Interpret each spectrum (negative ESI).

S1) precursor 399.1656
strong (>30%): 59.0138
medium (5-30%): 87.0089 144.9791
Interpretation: Best ion formula, uncertain: C19H27O9-. Confidence 0.85. Eluted at 294 s. Collision energy 30.
Fragment ions: 59.0138 = C2H3O2-; 87.0089 = C3H3O3-

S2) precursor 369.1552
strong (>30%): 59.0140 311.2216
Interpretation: Best ion formula, uncertain: C18H25O8-. Another ion of the same compound would help confirm this. Confidence 0.85. The spectrum may be mixed. Eluted at 299 s. Collision energy 30.
Fragment ions: 59.0140 = C2H3O2-

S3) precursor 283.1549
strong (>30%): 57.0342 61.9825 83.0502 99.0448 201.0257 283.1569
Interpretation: Composition C15H23O5-; not identified further. A better scan would help confirm this. Confidence 0.95. The spectrum may be mixed. Eluted at 320 s. Collision energy 30.
Fragment ions: 57.0342 = C3H5O-; 83.0502 = C5H7O-; 99.0448 = C5H7O2-; 283.1569 = C15H23O5- (precursor)

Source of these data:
Source: Caenorhabditis elegans
MS platform: Thermo Orbitrap ID-X Tribrid
Preparation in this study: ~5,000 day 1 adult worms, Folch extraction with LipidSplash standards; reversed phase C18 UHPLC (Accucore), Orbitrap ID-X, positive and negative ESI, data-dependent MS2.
This injection: genotype: osm-8(dr170) mutant; time: day 1 adult; material: whole worms (day 1 adults); method: negative mode lipidomics, C18; medium: NGM plates with OP50, 51 mM NaCl
Project: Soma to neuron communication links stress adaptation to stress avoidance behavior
